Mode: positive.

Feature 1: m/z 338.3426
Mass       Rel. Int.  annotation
95.087     170
97.067     144
97.103     208        C7H13+
100.077    153        C5H10NO+
107.087    241        C8H11+
109.102    293        C8H13+
111.081    216        C7H11O+
111.118    206        C8H15+
114.092    215        C6H12NO+
121.102    364        C9H13+
128.108    166        C7H14NO+
135.117    424        C10H15+
139.112    229        C9H15O+ (C13H29N lost)
142.123    171        C8H16NO+ (C14H28 lost)
149.133    332        C11H17+ (C11H27NO lost)
156.138    149
163.148    206
170.153    142
177.164    147        C13H21+ (C9H23NO lost)
303.303    436
321.313    519
338.341    1000       C22H44NO+ precursor
Annotation: Ion formula C22H44NO+; adduct and structure open. Likely class: Fatty Acyls. (p = 1.00). It comes off at 8.6 min.

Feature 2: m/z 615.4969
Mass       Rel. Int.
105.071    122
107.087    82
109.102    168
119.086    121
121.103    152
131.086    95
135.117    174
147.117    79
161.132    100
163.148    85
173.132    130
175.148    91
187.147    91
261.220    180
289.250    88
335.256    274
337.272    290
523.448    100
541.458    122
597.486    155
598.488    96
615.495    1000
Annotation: Small ions: 163.148 C12H19+, 147.117 C11H15+, 131.086 C10H11+, 121.103 C9H13+, 119.086 C9H11+, 109.102 C8H13+, 107.087 C8H11+, 105.071 C8H9+. Tentative formulas, best first: C34H67N2O7+ 0.36; C37H68NaO5+ 0.10. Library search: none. It comes off at 8.6 min.

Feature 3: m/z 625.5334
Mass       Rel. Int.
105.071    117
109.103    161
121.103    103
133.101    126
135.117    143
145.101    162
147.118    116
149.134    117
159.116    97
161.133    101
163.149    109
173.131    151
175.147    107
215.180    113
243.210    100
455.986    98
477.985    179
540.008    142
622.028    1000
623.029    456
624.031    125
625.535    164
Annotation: Small ions: 163.149 C12H19+, 161.133 C12H17+, 149.134 C11H17+, 147.118 C11H15+, 145.101 C11H13+, 121.103 C9H13+, 109.103 C8H13+, 105.071 C8H9+. No formula scored well. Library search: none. It comes off at 9.1 min.

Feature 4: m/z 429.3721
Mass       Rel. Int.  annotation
109.103    25
137.096    32
149.096    97         C10H13O+
163.112    156        C11H15O+
165.091    1000       C10H13O2+
166.094    96
175.111    60
177.091    128        C11H13O2+
189.126    28
191.107    130        C12H15O2+
201.126    33
205.121    157
215.142    25
219.137    102
233.153    57
247.168    31
261.183    29
275.199    25
289.213    46
303.230    51
401.339    28
429.371    283        C29H49O2+ precursor
Annotation: Ion formula C29H49O2+; adduct and structure open. Likely class: Prenol lipids. This scan alone may not settle the call. (p = 0.97). It comes off at 9.2 min.
Candidates for C29H48O2 [M+H]+, with the chance of each: Cc1c(C)c2c(c(C)c1O)C=CC(C)(CCCC(C)CCCC(C)CCCC(C)C)O2: 24%; C=C(C)C(CCC(C)CCCC(C)C)CCC1(C)CCc2c(C)c(O)c(C)c(C)c2O1: 4%; something else: 72%

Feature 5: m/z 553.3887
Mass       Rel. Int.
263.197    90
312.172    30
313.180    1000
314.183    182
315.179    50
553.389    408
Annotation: Ion formula C30H58NaO5S+; adduct and structure open. This ion alone may not settle the call. It comes off at 9.3 min.

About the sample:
Species: Solanum lycopersicum
Mass spectrometer: maXis
Sample: material: petiole; method: maXis QTOF, C18, positive mode
Study: 3D Nightshade MaXis
MassIVE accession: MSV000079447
